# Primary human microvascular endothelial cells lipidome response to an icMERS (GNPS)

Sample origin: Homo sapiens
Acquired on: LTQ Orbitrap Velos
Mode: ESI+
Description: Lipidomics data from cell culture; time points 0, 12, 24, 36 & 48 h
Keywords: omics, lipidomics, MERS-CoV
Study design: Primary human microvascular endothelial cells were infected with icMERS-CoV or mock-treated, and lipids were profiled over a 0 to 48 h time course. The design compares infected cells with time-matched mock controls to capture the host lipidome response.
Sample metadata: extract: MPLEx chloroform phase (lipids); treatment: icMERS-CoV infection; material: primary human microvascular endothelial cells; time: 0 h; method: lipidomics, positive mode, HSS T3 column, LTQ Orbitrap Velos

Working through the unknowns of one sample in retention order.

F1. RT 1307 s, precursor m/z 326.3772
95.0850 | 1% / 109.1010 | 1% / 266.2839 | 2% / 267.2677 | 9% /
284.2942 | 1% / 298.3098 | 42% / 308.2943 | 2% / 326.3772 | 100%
Best ion formula, uncertain: C22H48N+. This scan alone may not settle the call.

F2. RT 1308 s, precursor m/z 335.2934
93.0693 | 2% <C7H9+> / 95.0850 | 21% <C7H11+> / 97.1007 | 3% <C7H13+> / 107.0851 | 2% <C8H11+> /
109.1008 | 16% <C8H13+> / 111.0799 | 1% <C7H11O+> / 119.0852 | 2% <C9H11+> / 121.1008 | 4% <C9H13+> /
123.1166 | 15% <C9H15+> / 133.1010 | 2% <C10H13+> / 135.1167 | 5% <C10H15+> / 137.0960 | 2% <C9H13O+ (loss of C13H26O)> /
137.1322 | 7% <C10H17+ (loss of C12H22O2)> / 141.1271 | 5% <C9H17O+ (loss of C13H22O)> / 147.1167 | 2% <C11H15+ (loss of C11H24O2)> / 149.0593 | 2% /
149.1321 | 3% <C11H17+ (loss of C11H22O2)> / 151.1478 | 4% <C11H19+ (loss of C11H20O2)> / 161.1322 | 5% <C12H17+ (loss of C10H22O2)> / 163.1478 | 3% <C12H19+ (loss of C10H20O2)> /
165.1635 | 2% <C12H21+ (loss of C10H18O2)> / 173.1319 | 3% <C13H17+ (loss of C9H22O2)> / 179.1426 | 3% <C12H19O+ (loss of C10H20O)> / 179.1791 | 2% <C13H23+ (loss of C9H16O2)> /
187.1476 | 2% / 195.1371 | 1% <C12H19O2+ (loss of C10H20)> / 209.1529 | 2% <C13H21O2+ (loss of C9H18)> / 223.1689 | 2% <C14H23O2+ (loss of C8H16)> /
235.2050 | 2% <C16H27O+ (loss of C6H12O)> / 237.1846 | 2% <C15H25O2+ (loss of C7H14)> / 251.2002 | 3% <C16H27O2+ (loss of C6H12)> / 265.2153 | 2% <C17H29O2+ (loss of C5H10)> /
279.2315 | 2% <C18H31O2+ (loss of C4H8)> / 299.2728 | 3% <C22H35+ (loss of 2 H2O)> / 317.2832 | 17% <C22H37O+ (loss of H2O)> / 335.2931 | 100% <precursor>
Likely formula C22H38O2 ([M+H]+, ion C22H39O2+). Likely class: Fatty Acyls.

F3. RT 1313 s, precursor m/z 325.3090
95.0851 | 65% <C7H11+> / 97.1007 | 42% <C7H13+> / 99.0800 | 17% <C6H11O+> / 107.0854 | 11% <C8H11+> /
109.1009 | 99% <C8H13+> / 111.1164 | 42% <C8H15+> / 113.0955 | 9% <C7H13O+> / 114.0910 | 17% /
121.1008 | 18% <C9H13+> / 123.0804 | 9% <C8H11O+> / 123.1165 | 100% <C9H15+> / 125.1321 | 15% <C9H17+> /
127.1114 | 13% <C8H15O+ (loss of C13H26O)> / 135.0801 | 33% / 135.1166 | 23% <C10H15+ (loss of C11H26O2)> / 137.1321 | 55% <C10H17+ (loss of C11H24O2)> /
139.1117 | 11% <C9H15O+ (loss of C12H26O)> / 141.1276 | 15% <C9H17O+ (loss of C12H24O)> / 149.0592 | 12% / 149.1321 | 37% <C11H17+ (loss of C10H24O2)> /
151.1477 | 50% <C11H19+ (loss of C10H22O2)> / 154.1216 | 10% / 163.1477 | 23% <C12H19+ (loss of C9H22O2)> / 165.1634 | 39% <C12H21+ (loss of C9H20O2)> /
171.1486 | 19% / 177.1635 | 17% <C13H21+ (loss of C8H20O2)> / 179.1791 | 13% <C13H23+ (loss of C8H18O2)> / 181.1578 | 12% <C12H21O+ (loss of C9H20O)> /
191.1793 | 28% / 197.1888 | 10% <C13H25O+ (loss of C8H16O)> / 205.1949 | 15% / 279.2684 | 10% <C19H35O+ (loss of C2H6O)> /
289.2876 | 12% <C21H37+ (loss of 2 H2O)> / 293.1862 | 10% / 307.2624 | 24% / 307.2992 | 27% <C21H39O+ (loss of H2O)>
Likely formula C21H40O2 ([M+H]+, ion C21H41O2+).

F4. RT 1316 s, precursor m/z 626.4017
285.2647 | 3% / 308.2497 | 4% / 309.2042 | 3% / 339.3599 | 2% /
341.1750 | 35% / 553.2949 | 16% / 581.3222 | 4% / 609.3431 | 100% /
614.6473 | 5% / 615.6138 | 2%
The ion is C37H56NO7+. This scan alone may not settle the call. Some main peaks are unassigned, so the spectrum may be mixed.

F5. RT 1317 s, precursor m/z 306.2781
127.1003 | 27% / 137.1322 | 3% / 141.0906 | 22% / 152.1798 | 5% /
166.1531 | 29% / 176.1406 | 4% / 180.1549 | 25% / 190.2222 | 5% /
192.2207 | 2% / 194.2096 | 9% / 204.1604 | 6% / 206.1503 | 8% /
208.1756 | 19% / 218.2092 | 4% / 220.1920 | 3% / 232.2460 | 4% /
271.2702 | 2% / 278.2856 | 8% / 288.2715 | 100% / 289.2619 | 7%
Best ion formula, uncertain: C20H36NO+.

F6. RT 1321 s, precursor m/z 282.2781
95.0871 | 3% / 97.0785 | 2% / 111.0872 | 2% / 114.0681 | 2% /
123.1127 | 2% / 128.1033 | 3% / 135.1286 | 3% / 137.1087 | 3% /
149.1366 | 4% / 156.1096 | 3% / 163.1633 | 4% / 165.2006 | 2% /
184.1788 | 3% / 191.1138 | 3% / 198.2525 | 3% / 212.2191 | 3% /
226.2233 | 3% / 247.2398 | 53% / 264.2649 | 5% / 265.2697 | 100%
Best ion formula, uncertain: C18H36NO+. Some main peaks are unassigned, so the spectrum may be mixed.

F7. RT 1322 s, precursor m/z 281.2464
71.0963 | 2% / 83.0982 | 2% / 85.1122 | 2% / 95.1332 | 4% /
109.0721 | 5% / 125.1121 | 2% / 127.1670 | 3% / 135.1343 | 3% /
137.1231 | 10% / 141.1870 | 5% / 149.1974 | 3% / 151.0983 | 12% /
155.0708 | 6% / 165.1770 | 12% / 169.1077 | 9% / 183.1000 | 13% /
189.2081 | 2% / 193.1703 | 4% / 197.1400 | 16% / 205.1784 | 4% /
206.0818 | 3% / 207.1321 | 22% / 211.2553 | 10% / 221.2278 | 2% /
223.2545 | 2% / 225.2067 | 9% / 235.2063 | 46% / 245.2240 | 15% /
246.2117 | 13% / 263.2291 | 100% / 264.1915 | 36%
Best ion formula, uncertain: C18H33O2+. Some main peaks are unassigned, so the spectrum may be mixed.

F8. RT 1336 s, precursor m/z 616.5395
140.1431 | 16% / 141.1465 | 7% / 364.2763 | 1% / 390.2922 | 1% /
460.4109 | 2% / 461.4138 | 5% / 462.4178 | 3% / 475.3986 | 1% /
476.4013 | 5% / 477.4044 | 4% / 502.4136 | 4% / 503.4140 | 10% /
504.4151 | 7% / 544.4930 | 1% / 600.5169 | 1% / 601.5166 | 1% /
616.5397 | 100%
Likely inorganic or metal-containing ion. This scan alone may not settle the call.
